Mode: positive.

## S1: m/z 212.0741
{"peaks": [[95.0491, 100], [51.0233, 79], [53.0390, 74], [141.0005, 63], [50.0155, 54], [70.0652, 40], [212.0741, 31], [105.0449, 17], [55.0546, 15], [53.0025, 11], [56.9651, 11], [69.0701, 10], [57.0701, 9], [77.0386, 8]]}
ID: Tentative composition C10H14NO2S+. It comes off at 10.1 min.
Peaks:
50.0155 C4H2+•
51.0233 C4H3+
53.0025 C3HO+
53.0390 C4H5+
55.0546 C4H7+
57.0701 C4H9+
69.0701 C5H9+
70.0652 C4H8N+
77.0386 C6H5+
95.0491 C6H7O+
141.0005 C6H5O2S+ (C4H9N lost)
212.0741 C10H14NO2S+ (precursor)
Ranked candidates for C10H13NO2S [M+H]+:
44% 1-(benzenesulfonyl)pyrrolidine, O=S(=O)(c1ccccc1)N1CCCC1
56% other

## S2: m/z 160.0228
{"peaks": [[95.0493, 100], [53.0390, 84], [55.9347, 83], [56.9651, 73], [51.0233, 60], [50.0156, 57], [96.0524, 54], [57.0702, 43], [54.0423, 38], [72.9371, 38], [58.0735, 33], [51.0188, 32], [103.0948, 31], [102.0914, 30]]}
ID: No formula scored well. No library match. It comes off at 10.0 min.

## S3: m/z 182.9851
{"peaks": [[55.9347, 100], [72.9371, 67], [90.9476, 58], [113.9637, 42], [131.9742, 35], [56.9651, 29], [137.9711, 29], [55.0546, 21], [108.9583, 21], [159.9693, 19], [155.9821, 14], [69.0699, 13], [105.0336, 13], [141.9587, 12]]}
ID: Reads as inorganic or metal-containing ion. It comes off at 10.0 min.

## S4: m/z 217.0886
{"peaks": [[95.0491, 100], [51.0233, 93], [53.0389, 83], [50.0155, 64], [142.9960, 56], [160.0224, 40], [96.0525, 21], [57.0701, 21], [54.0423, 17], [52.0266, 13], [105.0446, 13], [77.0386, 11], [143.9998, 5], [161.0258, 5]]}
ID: Small ions: 95.0491 C6H7O+, 57.0701 C4H9+, 53.0389 C4H5+, 51.0233 C4H3+. Formula candidates: C10H17O3S+ 0.22. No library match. It comes off at 10.0 min.

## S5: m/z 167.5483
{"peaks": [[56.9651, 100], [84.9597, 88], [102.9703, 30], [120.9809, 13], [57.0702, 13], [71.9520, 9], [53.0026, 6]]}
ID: Reads as inorganic or metal-containing ion. It comes off at 10.1 min.

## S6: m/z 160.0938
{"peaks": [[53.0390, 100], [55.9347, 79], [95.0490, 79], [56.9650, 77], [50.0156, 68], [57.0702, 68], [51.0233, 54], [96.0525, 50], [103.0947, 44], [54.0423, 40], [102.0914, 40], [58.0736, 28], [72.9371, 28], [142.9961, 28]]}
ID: No formula scored well. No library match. It comes off at 10.0 min.

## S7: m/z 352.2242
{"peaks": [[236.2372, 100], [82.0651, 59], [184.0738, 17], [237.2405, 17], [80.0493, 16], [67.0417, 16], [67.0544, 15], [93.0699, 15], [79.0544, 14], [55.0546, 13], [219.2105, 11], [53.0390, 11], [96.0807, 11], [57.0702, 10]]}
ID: Composition C16H35NO5P+; not identified further. Likely class: Organic phosphoric acids and derivatives. It comes off at 10.0 min.
Peaks:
53.0390 C4H5+
55.0546 C4H7+
57.0702 C4H9+
67.0544 C5H7+
79.0544 C6H7+
80.0493 C5H6N+
82.0651 C5H8N+
93.0699 C7H9+
96.0807 C6H10N+
184.0738 C5H15NO4P+

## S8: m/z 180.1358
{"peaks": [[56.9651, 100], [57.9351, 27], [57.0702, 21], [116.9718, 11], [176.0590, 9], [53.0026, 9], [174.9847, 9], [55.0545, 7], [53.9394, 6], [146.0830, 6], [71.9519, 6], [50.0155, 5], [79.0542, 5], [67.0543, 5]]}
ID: Small ions: 57.0702 C4H9+, 55.0545 C4H7+. No formula scored well. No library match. It comes off at 10.0 min.

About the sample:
Sample origin: Homo sapiens
Instrument: Q Exactive
Study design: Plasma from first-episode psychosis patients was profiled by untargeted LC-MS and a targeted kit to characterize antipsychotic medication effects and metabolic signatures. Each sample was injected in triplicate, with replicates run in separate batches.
Clinical group: first episode psychosis
Material: plasma
Dataset: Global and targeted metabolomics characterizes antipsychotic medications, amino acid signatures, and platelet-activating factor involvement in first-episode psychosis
